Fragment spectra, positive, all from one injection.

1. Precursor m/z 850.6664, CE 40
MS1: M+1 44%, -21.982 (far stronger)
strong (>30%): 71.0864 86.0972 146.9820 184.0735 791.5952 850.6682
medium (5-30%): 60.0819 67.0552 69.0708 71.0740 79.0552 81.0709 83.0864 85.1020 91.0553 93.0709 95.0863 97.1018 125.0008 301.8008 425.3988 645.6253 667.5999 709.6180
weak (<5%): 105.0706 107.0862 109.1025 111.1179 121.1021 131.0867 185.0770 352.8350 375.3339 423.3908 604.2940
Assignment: A weak lead: PC O-40:2, C48H94NO7P, [M+Na]+. Retention time: 7.4 min.
Peak assignments: 850.6682 C48H94NNaO7P+ (precursor); 791.5952 C45H85NaO7P+ loss of C3H9N; 709.6180 C47H81O4+ loss of CH13NNaO3P; 645.6253 C46H79N+•; 146.9820 C2H5NaO4P+; 97.1018 C7H13+; 95.0863 C7H11+; 93.0709 C7H9+; 91.0553 C7H7+; 86.0972 C5H12N+; 85.1020 C6H13+; 83.0864 C6H11+; 81.0709 C6H9+; 79.0552 C6H7+; 71.0864 C5H11+; 69.0708 C5H9+; 67.0552 C5H7+; 60.0819 C3H10N+

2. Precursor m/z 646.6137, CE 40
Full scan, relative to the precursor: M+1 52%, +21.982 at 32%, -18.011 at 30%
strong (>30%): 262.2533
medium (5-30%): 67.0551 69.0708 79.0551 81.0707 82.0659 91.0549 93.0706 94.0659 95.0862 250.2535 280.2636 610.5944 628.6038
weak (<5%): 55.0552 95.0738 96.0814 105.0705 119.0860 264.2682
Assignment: Ion formula C42H80NO3+; adduct and structure open. Retention time: 7.4 min.

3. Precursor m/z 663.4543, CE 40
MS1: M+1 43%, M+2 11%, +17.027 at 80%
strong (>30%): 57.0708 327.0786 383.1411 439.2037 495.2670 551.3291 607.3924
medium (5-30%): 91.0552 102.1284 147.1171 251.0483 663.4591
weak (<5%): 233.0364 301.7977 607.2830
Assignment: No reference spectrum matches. No formula scored well. Low-mass fragments fit 102.1284 C6H16N+, 91.0552 C7H7+. Retention time: 7.4 min.

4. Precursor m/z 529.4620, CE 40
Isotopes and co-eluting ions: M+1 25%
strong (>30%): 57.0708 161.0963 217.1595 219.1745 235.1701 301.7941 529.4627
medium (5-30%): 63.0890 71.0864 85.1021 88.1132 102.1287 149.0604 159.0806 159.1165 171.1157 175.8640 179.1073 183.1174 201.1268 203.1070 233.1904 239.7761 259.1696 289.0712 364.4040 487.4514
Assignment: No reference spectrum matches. No formula scored well. Low-mass fragments fit 102.1287 C6H16N+, 85.1021 C6H13+, 71.0864 C5H11+. Retention time: 7.4 min.

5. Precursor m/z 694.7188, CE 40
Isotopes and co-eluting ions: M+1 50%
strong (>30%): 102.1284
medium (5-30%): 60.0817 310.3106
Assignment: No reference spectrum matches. Formula candidates: C44H92N3O2+ (52% of fragment height). Low-mass fragments fit 102.1284 C6H16N+. Retention time: 7.4 min.

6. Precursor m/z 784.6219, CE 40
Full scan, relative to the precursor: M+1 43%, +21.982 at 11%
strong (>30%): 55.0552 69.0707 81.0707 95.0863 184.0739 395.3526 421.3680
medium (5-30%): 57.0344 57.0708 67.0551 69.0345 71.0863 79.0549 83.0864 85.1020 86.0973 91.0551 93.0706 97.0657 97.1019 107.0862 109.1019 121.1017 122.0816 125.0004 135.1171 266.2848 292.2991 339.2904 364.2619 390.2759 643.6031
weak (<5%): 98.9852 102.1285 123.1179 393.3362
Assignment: Ion formula C45H87NO7P+; adduct and structure open. Likely class: Glycerophospholipids. Retention time: 7.4 min.
Peak assignments: 339.2904 C21H39O3+; 184.0739 C5H15NO4P+; 135.1171 C10H15+; 125.0004 C2H6O4P+; 123.1179 C9H15+; 122.0816 C4H12NO3+; 121.1017 C9H13+; 109.1019 C8H13+; 107.0862 C8H11+; 102.1285 C6H16N+; 98.9852 H4O4P+; 97.1019 C7H13+; 97.0657 C6H9O+; 95.0863 C7H11+; 93.0706 C7H9+; 91.0551 C7H7+; 86.0973 C5H12N+; 85.1020 C6H13+; 83.0864 C6H11+; 81.0707 C6H9+; 79.0549 C6H7+; 71.0863 C5H11+; 69.0707 C5H9+; 69.0345 C4H5O+; 67.0551 C5H7+; 57.0708 C4H9+; 57.0344 C3H5O+; 55.0552 C4H7+

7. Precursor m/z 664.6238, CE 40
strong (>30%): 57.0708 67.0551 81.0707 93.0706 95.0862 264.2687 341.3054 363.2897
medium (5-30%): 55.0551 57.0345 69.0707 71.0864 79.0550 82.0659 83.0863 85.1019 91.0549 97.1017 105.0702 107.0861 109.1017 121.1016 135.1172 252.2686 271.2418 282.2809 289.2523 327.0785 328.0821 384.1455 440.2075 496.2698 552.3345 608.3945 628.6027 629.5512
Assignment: Ion formula C42H82NO4+; adduct and structure open. This scan alone may not settle the call. The spectrum may be mixed. Retention time: 7.4 min.
Peak assignments: 282.2809 C18H36NO+; 135.1172 C10H15+; 121.1016 C9H13+; 109.1017 C8H13+; 107.0861 C8H11+; 105.0702 C8H9+; 97.1017 C7H13+; 95.0862 C7H11+; 93.0706 C7H9+; 91.0549 C7H7+; 85.1019 C6H13+; 83.0863 C6H11+; 82.0659 C5H8N+; 81.0707 C6H9+; 79.0550 C6H7+; 71.0864 C5H11+; 69.0707 C5H9+; 67.0551 C5H7+; 57.0708 C4H9+; 57.0345 C3H5O+; 55.0551 C4H7+

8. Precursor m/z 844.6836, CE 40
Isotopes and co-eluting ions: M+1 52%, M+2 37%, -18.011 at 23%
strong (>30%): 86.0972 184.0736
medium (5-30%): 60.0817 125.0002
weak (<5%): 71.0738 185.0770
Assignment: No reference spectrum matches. No formula scored well. Low-mass fragments fit 86.0972 C5H12N+, 60.0817 C3H10N+. Retention time: 7.5 min.

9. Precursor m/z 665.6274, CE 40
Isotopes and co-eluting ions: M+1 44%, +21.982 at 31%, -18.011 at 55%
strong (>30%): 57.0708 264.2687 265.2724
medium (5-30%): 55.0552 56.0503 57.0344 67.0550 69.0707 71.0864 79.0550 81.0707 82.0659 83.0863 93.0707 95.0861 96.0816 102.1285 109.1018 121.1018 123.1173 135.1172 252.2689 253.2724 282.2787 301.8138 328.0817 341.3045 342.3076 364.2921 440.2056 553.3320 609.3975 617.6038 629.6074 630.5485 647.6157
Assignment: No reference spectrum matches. No formula scored well. Low-mass fragments fit 135.1172 C10H15+, 123.1173 C9H15+, 121.1018 C9H13+, 109.1018 C8H13+, 102.1285 C6H16N+, 96.0816 C6H10N+, 95.0861 C7H11+, 93.0707 C7H9+, 83.0863 C6H11+, 82.0659 C5H8N+, 81.0707 C6H9+, 79.0550 C6H7+, 71.0864 C5H11+, 69.0707 C5H9+, 67.0550 C5H7+, 56.0503 C3H6N+. Retention time: 7.5 min.

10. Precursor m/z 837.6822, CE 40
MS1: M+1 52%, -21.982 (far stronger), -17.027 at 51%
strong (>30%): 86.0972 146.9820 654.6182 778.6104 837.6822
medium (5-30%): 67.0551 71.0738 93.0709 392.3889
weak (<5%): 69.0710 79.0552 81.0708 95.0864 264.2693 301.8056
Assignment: Likely formula C47H95N2O6P ([M+Na]+, ion C47H95N2NaO6P+). Likely class: Sphingolipids. Retention time: 7.5 min.
Peak assignments: 837.6822 C47H95N2NaO6P+ (precursor); 654.6182 C42H81NNaO2+ loss of C5H14NO4P; 392.3889 C24H51NNaO+; 93.0709 C7H9+; 86.0972 C5H12N+; 79.0552 C6H7+; 69.0710 C5H9+; 67.0551 C5H7+

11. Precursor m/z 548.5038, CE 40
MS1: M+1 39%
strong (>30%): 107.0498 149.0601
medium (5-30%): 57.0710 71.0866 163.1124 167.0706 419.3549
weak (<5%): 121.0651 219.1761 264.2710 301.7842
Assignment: Likely Irganox 1076, CCCCCCCCCCCCCCCCCCOC(=O)CCc1cc(C(C)(C)C)c(O)c(C(C)(C)C)c1 or a close isomer (C35H62O3, [M+NH4]+). Likely class: Fatty Acyls. Retention time: 7.5 min.
Peak assignments: 419.3549 C27H47O3+ loss of C8H19N; 264.2710 C18H34N+; 167.0706 C9H11O3+; 163.1124 C11H15O+; 149.0601 C9H9O2+; 121.0651 C8H9O+; 107.0498 C7H7O+; 71.0866 C5H11+; 57.0710 C4H9+
Candidates for C35H62O3 [M+NH4]+, with the chance of each: Irganox 1076, CCCCCCCCCCCCCCCCCCOC(=O)CCc1cc(C(C)(C)C)c(O)c(C(C)(C)C)c1 (0.82); other (0.18)

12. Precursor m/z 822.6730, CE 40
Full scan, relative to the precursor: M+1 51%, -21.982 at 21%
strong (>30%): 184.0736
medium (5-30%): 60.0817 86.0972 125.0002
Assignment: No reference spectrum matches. No formula scored well. Low-mass fragments fit 86.0972 C5H12N+, 60.0817 C3H10N+. Retention time: 7.5 min.

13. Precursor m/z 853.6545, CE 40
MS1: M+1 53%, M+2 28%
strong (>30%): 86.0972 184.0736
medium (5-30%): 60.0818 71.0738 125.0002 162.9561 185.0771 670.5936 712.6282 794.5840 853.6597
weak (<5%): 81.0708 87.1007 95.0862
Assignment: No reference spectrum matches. No formula scored well. Losses from the precursor: C3H9N to 794.5840. Low-mass fragments fit 86.0972 C5H12N+. Retention time: 7.6 min.

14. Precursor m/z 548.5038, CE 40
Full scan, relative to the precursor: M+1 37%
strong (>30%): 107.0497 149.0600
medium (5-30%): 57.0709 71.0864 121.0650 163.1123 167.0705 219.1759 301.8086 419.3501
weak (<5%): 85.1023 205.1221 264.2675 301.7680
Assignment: Likely Irganox 1076, CCCCCCCCCCCCCCCCCCOC(=O)CCc1cc(C(C)(C)C)c(O)c(C(C)(C)C)c1 or a close isomer (C35H62O3, [M+NH4]+). Likely class: Fatty Acyls. Retention time: 7.6 min.
Peak assignments: 219.1759 C15H23O+; 167.0705 C9H11O3+; 163.1123 C11H15O+; 149.0600 C9H9O2+; 121.0650 C8H9O+; 107.0497 C7H7O+; 71.0864 C5H11+; 57.0709 C4H9+
Candidates for C35H62O3 [M+NH4]+, with the chance of each: Irganox 1076, CCCCCCCCCCCCCCCCCCOC(=O)CCc1cc(C(C)(C)C)c(O)c(C(C)(C)C)c1 (0.82); other (0.18)

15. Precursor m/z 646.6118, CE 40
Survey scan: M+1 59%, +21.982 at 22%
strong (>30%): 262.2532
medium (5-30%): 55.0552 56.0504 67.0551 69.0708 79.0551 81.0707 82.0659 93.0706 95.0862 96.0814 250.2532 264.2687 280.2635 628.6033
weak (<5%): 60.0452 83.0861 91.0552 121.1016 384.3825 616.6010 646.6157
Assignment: Ion formula C42H80NO3+; adduct and structure open. Retention time: 7.6 min.

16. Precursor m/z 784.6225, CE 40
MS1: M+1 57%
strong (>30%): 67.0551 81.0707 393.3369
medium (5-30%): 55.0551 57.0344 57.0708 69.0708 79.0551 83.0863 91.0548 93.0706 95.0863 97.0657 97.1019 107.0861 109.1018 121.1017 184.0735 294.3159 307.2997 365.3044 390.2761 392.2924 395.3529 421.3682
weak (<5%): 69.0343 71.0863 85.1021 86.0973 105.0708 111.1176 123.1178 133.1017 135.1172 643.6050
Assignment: Ion formula C45H87NO7P+; adduct and structure open. Likely class: Glycerophospholipids. Retention time: 7.6 min.
Peak assignments: 643.6050 C43H79O3+ loss of C2H8NO4P; 184.0735 C5H15NO4P+; 135.1172 C10H15+; 121.1017 C9H13+; 109.1018 C8H13+; 107.0861 C8H11+; 97.1019 C7H13+; 97.0657 C6H9O+; 95.0863 C7H11+; 93.0706 C7H9+; 91.0548 C7H7+; 83.0863 C6H11+; 81.0707 C6H9+; 79.0551 C6H7+; 71.0863 C5H11+; 69.0708 C5H9+; 69.0343 C4H5O+; 67.0551 C5H7+; 57.0708 C4H9+; 57.0344 C3H5O+; 55.0551 C4H7+

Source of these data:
Organism or sample type: Homo sapiens; Rickettsia parkeri
Mass spectrometer: Thermo Q Exactive HF hybrid Orbitrap
This injection: time: 4 days; strain: A549; treatment: Rickettsia parkeri infection; material: A549 cells
Study: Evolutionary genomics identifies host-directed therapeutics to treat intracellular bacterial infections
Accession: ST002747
